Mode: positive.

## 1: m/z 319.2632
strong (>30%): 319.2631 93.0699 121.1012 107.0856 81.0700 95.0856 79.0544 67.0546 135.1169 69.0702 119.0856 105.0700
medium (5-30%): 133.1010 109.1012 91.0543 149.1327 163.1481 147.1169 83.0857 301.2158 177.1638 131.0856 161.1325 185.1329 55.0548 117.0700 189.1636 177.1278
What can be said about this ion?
A weak lead: FA 20:3;O methyl ester, C21H36O3, [M+H-H2O]+. Estimated probability 0.72. It comes off at 454 s.
Assigned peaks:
  m/z 319.2631 C21H35O2+ precursor
  m/z 189.1636 C14H21+
  m/z 177.1638 C13H21+
  m/z 177.1278 C12H17O+
  m/z 163.1481 C12H19+
  m/z 161.1325 C12H17+
  m/z 149.1327 C11H17+
  m/z 147.1169 C11H15+
  m/z 135.1169 C10H15+
  m/z 121.1012 C9H13+
  m/z 119.0856 C9H11+
  m/z 117.0700 C9H9+
  m/z 109.1012 C8H13+
  m/z 107.0856 C8H11+
  m/z 105.0700 C8H9+
  m/z 95.0856 C7H11+
  m/z 93.0699 C7H9+
  m/z 91.0543 C7H7+
  m/z 83.0857 C6H11+
  m/z 81.0700 C6H9+
  m/z 79.0544 C6H7+
  m/z 69.0702 C5H9+
  m/z 67.0546 C5H7+
  m/z 55.0548 C4H7+

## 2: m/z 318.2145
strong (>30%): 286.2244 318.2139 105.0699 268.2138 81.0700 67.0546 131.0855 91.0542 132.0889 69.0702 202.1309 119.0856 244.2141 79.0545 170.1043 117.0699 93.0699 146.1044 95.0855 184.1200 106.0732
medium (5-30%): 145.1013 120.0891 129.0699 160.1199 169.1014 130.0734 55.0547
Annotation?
Ion formula probably C20H29O3+. The selected precursor is its M+1 isotope peak. It comes off at 445 s.

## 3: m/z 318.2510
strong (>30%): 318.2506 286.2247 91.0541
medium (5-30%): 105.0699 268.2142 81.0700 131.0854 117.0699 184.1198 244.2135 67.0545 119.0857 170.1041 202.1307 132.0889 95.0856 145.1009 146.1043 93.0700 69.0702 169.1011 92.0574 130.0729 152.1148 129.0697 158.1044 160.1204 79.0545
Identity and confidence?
Ion formula C21H33O2+; adduct and structure open. The selected precursor is its M+1 isotope peak. It comes off at 444 s.

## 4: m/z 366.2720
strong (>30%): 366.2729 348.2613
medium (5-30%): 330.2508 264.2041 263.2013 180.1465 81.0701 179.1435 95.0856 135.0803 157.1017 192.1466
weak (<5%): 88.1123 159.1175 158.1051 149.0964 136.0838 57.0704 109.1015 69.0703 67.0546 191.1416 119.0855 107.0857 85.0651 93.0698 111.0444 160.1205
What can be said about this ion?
Ion formula probably C22H37O4+. The selected precursor is its M+1 isotope peak. It comes off at 456 s.

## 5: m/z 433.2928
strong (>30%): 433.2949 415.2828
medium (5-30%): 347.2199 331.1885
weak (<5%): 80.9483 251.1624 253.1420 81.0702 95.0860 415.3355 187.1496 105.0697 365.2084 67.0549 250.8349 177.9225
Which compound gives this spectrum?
Likely formula C24H42O5 ([M+Na]+, ion C24H42NaO5+). Estimated probability 0.79. It comes off at 464 s.
Assigned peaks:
  m/z 433.2949 C24H42NaO5+ precursor
  m/z 415.2828 C24H40NaO4+ (H2O lost)
  m/z 347.2199 C19H32NaO4+ (C5H10O lost)
  m/z 331.1885 C18H28NaO4+
  m/z 253.1420 C12H22NaO4+
  m/z 251.1624 C13H24NaO3+
  m/z 105.0697 C8H9+
  m/z 95.0860 C7H11+
  m/z 81.0702 C6H9+
  m/z 67.0549 C5H7+

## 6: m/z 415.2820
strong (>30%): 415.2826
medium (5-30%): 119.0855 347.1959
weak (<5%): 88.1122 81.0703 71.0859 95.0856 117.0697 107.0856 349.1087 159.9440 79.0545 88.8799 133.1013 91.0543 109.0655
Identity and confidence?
Likely formula C24H40O4 ([M+Na]+, ion C24H40NaO4+). Estimated probability 0.80. It comes off at 449 s.
Candidates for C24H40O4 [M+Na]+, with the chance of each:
  ChenoDeoxyCholic acid, CC(CCC(=O)O)C1CCC2C3C(O)CC4CC(O)CCC4(C)C3CCC12C (0.07)
  Deoxycholic acid, CC(CCC(=O)O)C1CCC2C3CCC4CC(O)CCC4(C)C3CC(O)C12C (0.06)
  something else (0.87)
Assigned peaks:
  m/z 415.2826 C24H40NaO4+ precursor
  m/z 119.0855 C9H11+
  m/z 117.0697 C9H9+
  m/z 109.0655 C7H9O+
  m/z 107.0856 C8H11+
  m/z 95.0856 C7H11+
  m/z 91.0543 C7H7+
  m/z 81.0703 C6H9+
  m/z 79.0545 C6H7+
  m/z 71.0859 C5H11+

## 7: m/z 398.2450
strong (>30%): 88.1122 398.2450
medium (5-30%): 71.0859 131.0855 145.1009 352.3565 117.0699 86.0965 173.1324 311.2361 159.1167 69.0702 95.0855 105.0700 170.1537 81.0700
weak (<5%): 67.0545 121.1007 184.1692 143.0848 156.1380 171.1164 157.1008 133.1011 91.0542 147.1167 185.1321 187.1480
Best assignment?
Tentatively CCCCCCCCCCCCCC(=O)Nc1ccc(CP(=O)(O)O)cc1 or a related isomer (C21H36NO4P, [M+H]+). This scan alone may not settle the call. Estimated probability 0.57. It comes off at 445 s.
Candidates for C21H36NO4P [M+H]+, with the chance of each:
  CCCCCCCCCCCCCC(=O)Nc1ccc(CP(=O)(O)O)cc1 (0.57)
  something else (0.43)
Assigned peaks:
  m/z 398.2450 C21H37NO4P+ precursor
  m/z 184.1692 C11H22NO+
  m/z 173.1324 C13H17+
  m/z 170.1537 C10H20NO+
  m/z 159.1167 C12H15+
  m/z 121.1007 C9H13+
  m/z 117.0699 C9H9+
  m/z 105.0700 C8H9+
  m/z 95.0855 C7H11+
  m/z 88.1122 C5H14N+
  m/z 86.0965 C5H12N+
  m/z 81.0700 C6H9+
  m/z 71.0859 C5H11+
  m/z 69.0702 C5H9+
  m/z 67.0545 C5H7+

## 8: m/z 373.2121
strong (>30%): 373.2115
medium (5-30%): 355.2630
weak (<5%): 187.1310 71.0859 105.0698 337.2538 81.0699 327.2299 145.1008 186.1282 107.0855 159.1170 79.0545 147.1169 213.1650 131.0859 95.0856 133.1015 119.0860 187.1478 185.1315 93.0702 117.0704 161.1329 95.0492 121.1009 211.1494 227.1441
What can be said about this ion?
Fragments with one fitting formula: 161.1329 C12H17+, 159.1170 C12H15+, 147.1169 C11H15+, 121.1009 C9H13+, 119.0860 C9H11+, 117.0704 C9H9+, 107.0855 C8H11+, 105.0698 C8H9+, 95.0856 C7H11+, 95.0492 C6H7O+, 93.0702 C7H9+, 81.0699 C6H9+, 79.0545 C6H7+, 71.0859 C5H11+. No formula scored well. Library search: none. It comes off at 467 s.

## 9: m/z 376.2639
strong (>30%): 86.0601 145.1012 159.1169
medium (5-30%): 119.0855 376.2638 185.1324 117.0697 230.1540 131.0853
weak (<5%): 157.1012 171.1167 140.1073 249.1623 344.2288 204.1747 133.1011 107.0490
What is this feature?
Ion formula probably C26H34NO+. Estimated probability 0.58. It comes off at 441 s.
Assigned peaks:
  m/z 376.2638 C26H34NO+ precursor
  m/z 230.1540 C15H20NO+
  m/z 185.1324 C14H17+
  m/z 159.1169 C12H15+
  m/z 157.1012 C12H13+
  m/z 119.0855 C9H11+
  m/z 117.0697 C9H9+
  m/z 86.0601 C4H8NO+

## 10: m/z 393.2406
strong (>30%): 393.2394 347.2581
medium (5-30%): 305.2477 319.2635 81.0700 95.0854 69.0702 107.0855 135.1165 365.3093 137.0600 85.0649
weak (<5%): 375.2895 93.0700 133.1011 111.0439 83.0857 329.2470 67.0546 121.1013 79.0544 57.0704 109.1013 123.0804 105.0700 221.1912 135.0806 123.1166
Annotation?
Ion formula C24H34NaO3+; adduct and structure open. This ion alone may not settle the call. Estimated probability 0.95. It comes off at 465 s.
Assigned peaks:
  m/z 393.2394 C24H34NaO3+ precursor
  m/z 329.2470 C22H33O2+ (C2HNaO lost)
  m/z 305.2477 C20H33O2+ (C4HNaO lost)
  m/z 137.0600 C8H9O2+
  m/z 135.1165 C10H15+
  m/z 135.0806 C9H11O+
  m/z 123.1166 C9H15+
  m/z 123.0804 C8H11O+
  m/z 121.1013 C9H13+
  m/z 111.0439 C6H7O2+
  m/z 109.1013 C8H13+
  m/z 107.0855 C8H11+
  m/z 105.0700 C8H9+
  m/z 95.0854 C7H11+
  m/z 93.0700 C7H9+
  m/z 85.0649 C5H9O+
  m/z 83.0857 C6H11+
  m/z 81.0700 C6H9+
  m/z 79.0544 C6H7+
  m/z 69.0702 C5H9+
  m/z 67.0546 C5H7+
  m/z 57.0704 C4H9+

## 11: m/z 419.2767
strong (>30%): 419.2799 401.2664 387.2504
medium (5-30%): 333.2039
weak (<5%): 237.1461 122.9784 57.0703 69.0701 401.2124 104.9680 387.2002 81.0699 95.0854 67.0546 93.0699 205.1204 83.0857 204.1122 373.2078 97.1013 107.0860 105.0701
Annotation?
Mass differences fit H2O to 401.2664, CH4O to 387.2504. Tentative formulas, best first: C23H40NaO5+, score 0.66. Top candidate: [M+Na]+ of C23H40O5. Assuming C23H40NaO5+: fragment formulas: 401.2664 C23H38NaO4+, 387.2504 C22H36NaO4+, 333.2039 C18H30NaO4+, 237.1461 C12H22NaO3+. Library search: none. It comes off at 452 s.

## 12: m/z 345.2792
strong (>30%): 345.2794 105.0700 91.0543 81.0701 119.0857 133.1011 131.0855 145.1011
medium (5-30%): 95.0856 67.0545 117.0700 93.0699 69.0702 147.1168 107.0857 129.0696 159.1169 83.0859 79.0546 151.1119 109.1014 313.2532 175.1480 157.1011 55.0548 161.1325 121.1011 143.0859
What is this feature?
A weak lead: FA 22:4;O methyl ester, C23H38O3, [M+H-H2O]+. Estimated probability 0.57. It comes off at 467 s.
Assigned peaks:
  m/z 345.2794 C23H37O2+ precursor
  m/z 313.2532 C22H33O+ (CH4O lost)
  m/z 175.1480 C13H19+
  m/z 161.1325 C12H17+
  m/z 159.1169 C12H15+
  m/z 157.1011 C12H13+
  m/z 151.1119 C10H15O+
  m/z 147.1168 C11H15+
  m/z 143.0859 C11H11+
  m/z 129.0696 C10H9+
  m/z 121.1011 C9H13+
  m/z 119.0857 C9H11+
  m/z 117.0700 C9H9+
  m/z 109.1014 C8H13+
  m/z 107.0857 C8H11+
  m/z 105.0700 C8H9+
  m/z 95.0856 C7H11+
  m/z 93.0699 C7H9+
  m/z 91.0543 C7H7+
  m/z 83.0859 C6H11+
  m/z 81.0701 C6H9+
  m/z 79.0546 C6H7+
  m/z 69.0702 C5H9+
  m/z 67.0545 C5H7+
  m/z 55.0548 C4H7+

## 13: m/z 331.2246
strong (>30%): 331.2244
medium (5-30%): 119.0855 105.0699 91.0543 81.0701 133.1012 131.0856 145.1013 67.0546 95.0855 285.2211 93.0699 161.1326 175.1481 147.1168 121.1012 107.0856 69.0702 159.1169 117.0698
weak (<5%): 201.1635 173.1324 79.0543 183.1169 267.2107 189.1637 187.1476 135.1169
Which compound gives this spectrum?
Ion formula probably C19H32NaO3+. Estimated probability 0.68. It comes off at 452 s.
Assigned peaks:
  m/z 331.2244 C19H32NaO3+ precursor
  m/z 201.1635 C15H21+
  m/z 189.1637 C14H21+
  m/z 187.1476 C14H19+
  m/z 175.1481 C13H19+
  m/z 173.1324 C13H17+
  m/z 161.1326 C12H17+
  m/z 159.1169 C12H15+
  m/z 147.1168 C11H15+
  m/z 135.1169 C10H15+
  m/z 121.1012 C9H13+
  m/z 119.0855 C9H11+
  m/z 117.0698 C9H9+
  m/z 107.0856 C8H11+
  m/z 105.0699 C8H9+
  m/z 95.0855 C7H11+
  m/z 93.0699 C7H9+
  m/z 91.0543 C7H7+
  m/z 81.0701 C6H9+
  m/z 79.0543 C6H7+
  m/z 69.0702 C5H9+
  m/z 67.0546 C5H7+

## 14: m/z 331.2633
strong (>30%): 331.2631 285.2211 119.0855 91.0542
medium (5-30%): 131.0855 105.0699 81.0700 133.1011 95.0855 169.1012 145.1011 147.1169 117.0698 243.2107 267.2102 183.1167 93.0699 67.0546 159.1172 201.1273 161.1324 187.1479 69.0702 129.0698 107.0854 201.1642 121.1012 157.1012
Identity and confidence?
Likely formula C22H34O2 ([M+H]+, ion C22H35O2+). Likely class: Fatty Acyls. Estimated probability 0.78. It comes off at 448 s.
Assigned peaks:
  m/z 331.2631 C22H35O2+ precursor
  m/z 285.2211 C20H29O+ (C2H6O lost)
  m/z 267.2102 C20H27+ (C2H8O2 lost)
  m/z 243.2107 C18H27+ (C4H8O2 lost)
  m/z 201.1642 C15H21+
  m/z 201.1273 C14H17O+
  m/z 187.1479 C14H19+
  m/z 169.1012 C13H13+
  m/z 161.1324 C12H17+
  m/z 159.1172 C12H15+
  m/z 157.1012 C12H13+
  m/z 147.1169 C11H15+
  m/z 129.0698 C10H9+
  m/z 121.1012 C9H13+
  m/z 119.0855 C9H11+
  m/z 117.0698 C9H9+
  m/z 107.0854 C8H11+
  m/z 105.0699 C8H9+
  m/z 95.0855 C7H11+
  m/z 93.0699 C7H9+
  m/z 91.0542 C7H7+
  m/z 81.0700 C6H9+
  m/z 69.0702 C5H9+
  m/z 67.0546 C5H7+

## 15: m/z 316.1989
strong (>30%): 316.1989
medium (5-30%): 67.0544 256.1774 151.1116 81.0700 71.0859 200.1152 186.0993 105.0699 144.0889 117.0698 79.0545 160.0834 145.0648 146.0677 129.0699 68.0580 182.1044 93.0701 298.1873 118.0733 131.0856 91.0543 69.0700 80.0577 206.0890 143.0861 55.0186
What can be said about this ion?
Ion formula probably C20H27O3+. The selected precursor is its M+1 isotope peak. Estimated probability 0.75. It comes off at 440 s.

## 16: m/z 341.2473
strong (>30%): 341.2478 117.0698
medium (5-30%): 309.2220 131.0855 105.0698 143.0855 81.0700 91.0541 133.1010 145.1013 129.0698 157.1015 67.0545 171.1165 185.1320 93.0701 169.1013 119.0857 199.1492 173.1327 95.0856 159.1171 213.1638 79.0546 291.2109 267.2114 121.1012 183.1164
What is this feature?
A weak lead: FA 22:6;O methyl ester, C23H34O3, [M+H-H2O]+. Estimated probability 0.56. It comes off at 445 s.
Assigned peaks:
  m/z 341.2478 C23H33O2+ precursor
  m/z 309.2220 C22H29O+ (CH4O lost)
  m/z 291.2109 C22H27+ (CH6O2 lost)
  m/z 267.2114 C20H27+ (C3H6O2 lost)
  m/z 213.1638 C16H21+
  m/z 185.1320 C14H17+
  m/z 183.1164 C14H15+
  m/z 173.1327 C13H17+
  m/z 171.1165 C13H15+
  m/z 169.1013 C13H13+
  m/z 159.1171 C12H15+
  m/z 157.1015 C12H13+
  m/z 143.0855 C11H11+
  m/z 129.0698 C10H9+
  m/z 121.1012 C9H13+
  m/z 119.0857 C9H11+
  m/z 117.0698 C9H9+
  m/z 105.0698 C8H9+
  m/z 95.0856 C7H11+
  m/z 93.0701 C7H9+
  m/z 91.0541 C7H7+
  m/z 81.0700 C6H9+
  m/z 79.0546 C6H7+
  m/z 67.0545 C5H7+

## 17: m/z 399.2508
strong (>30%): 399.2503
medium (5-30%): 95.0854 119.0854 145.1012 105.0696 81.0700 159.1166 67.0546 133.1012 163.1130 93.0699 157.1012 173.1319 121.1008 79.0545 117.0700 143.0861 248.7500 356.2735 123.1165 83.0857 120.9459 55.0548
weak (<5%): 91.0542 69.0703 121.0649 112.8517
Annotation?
Ion formula probably C23H36NaO4+. Estimated probability 0.55. It comes off at 458 s.
Assigned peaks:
  m/z 399.2503 C23H36NaO4+ precursor
  m/z 173.1319 C13H17+
  m/z 159.1166 C12H15+
  m/z 157.1012 C12H13+
  m/z 143.0861 C11H11+
  m/z 123.1165 C9H15+
  m/z 121.1008 C9H13+
  m/z 121.0649 C8H9O+
  m/z 119.0854 C9H11+
  m/z 117.0700 C9H9+
  m/z 105.0696 C8H9+
  m/z 95.0854 C7H11+
  m/z 93.0699 C7H9+
  m/z 91.0542 C7H7+
  m/z 83.0857 C6H11+
  m/z 81.0700 C6H9+
  m/z 79.0545 C6H7+
  m/z 69.0703 C5H9+
  m/z 67.0546 C5H7+
  m/z 55.0548 C4H7+

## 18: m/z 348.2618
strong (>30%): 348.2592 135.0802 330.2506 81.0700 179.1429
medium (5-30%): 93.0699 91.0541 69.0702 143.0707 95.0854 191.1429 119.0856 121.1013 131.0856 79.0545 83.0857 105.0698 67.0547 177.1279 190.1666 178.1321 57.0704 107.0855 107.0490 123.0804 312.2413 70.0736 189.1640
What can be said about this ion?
Ion formula probably C22H35O3+. The selected precursor is its M+1 isotope peak. Estimated probability 0.81. It comes off at 441 s.

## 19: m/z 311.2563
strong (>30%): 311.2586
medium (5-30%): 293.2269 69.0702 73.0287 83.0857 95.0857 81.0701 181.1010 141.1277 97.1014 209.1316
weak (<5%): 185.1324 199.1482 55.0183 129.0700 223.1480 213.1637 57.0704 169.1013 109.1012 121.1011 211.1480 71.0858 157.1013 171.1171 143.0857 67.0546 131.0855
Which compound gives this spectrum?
Fragments with one fitting formula: 121.1011 C9H13+, 109.1012 C8H13+, 97.1014 C7H13+, 95.0857 C7H11+, 83.0857 C6H11+, 81.0701 C6H9+, 73.0287 C3H5O2+, 71.0858 C5H11+, 69.0702 C5H9+, 67.0546 C5H7+, 55.0183 C3H3O+. No formula scored well. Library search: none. It comes off at 458 s.

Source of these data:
Source given for the study: environmental samples
Acquired on: Q Exactive
Preparation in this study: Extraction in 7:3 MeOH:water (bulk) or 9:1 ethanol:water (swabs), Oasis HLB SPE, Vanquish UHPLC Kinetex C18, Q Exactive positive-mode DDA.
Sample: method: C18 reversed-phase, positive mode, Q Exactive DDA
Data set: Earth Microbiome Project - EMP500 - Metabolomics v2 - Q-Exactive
